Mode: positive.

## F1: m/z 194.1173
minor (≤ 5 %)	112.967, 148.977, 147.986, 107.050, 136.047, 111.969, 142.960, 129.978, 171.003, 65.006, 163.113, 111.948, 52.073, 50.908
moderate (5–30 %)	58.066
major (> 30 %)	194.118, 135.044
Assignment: Ion formula C11H16NO2+; adduct and structure open. This scan alone may not settle the call. Confidence 0.97. Observed at 354 s.
Assigned peaks: 58.066 C3H8N+; 135.044 C8H7O2+ (loss of C3H9N); 194.118 precursor
Candidates for C11H16NO2 [M]+, with the chance of each: (4-carboxyphenyl)methyl-trimethylazanium, C[N+](C)(C)Cc1ccc(C(=O)O)cc1: 47%; something else: 53%

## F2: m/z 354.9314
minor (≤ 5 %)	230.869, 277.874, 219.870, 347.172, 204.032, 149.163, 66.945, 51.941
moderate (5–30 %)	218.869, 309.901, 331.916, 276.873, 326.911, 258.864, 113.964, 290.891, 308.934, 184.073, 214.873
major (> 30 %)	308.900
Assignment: Reads as inorganic or metal-containing ion. Confidence 0.80. Observed at 355 s.

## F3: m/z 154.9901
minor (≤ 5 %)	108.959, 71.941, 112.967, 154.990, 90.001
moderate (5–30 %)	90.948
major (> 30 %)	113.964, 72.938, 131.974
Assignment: Reads as inorganic or metal-containing ion. Confidence 0.80. Observed at 357 s.

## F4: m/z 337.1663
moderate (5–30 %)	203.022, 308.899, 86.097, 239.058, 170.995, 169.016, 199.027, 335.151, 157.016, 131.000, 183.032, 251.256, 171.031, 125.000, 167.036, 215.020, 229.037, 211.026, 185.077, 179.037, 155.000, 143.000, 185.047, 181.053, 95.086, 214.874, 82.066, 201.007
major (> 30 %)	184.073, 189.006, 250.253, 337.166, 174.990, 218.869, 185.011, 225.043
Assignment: Reads as metal adduct ion. This scan alone may not settle the call. Confidence 0.86. Observed at 357 s.

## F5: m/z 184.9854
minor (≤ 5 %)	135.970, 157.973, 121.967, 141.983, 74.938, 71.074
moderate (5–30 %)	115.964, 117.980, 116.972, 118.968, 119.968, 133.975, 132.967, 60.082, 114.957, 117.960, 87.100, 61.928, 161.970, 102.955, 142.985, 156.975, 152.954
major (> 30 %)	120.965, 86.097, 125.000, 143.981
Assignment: Reads as inorganic or metal-containing ion. Confidence 0.80. Observed at 357 s.

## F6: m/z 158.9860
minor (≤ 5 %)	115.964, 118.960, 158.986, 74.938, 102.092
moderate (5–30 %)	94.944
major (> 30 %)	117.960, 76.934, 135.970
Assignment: Reads as inorganic or metal-containing ion. Confidence 0.80. Observed at 358 s.

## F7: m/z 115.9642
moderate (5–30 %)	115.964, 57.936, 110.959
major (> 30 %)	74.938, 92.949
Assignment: Reads as inorganic or metal-containing ion. Confidence 0.65. Observed at 358 s.

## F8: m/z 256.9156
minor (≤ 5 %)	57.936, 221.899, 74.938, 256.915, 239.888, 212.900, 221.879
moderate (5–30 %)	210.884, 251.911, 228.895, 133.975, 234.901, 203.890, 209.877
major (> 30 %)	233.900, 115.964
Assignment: Reads as inorganic or metal-containing ion. Confidence 0.80. Observed at 359 s.

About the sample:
Acquired on: Q Exactive
Sample: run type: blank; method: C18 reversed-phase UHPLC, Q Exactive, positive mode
Data set: Lab Serum Samples - No Phree Kit 020520
Keywords: mouse, serum
Repository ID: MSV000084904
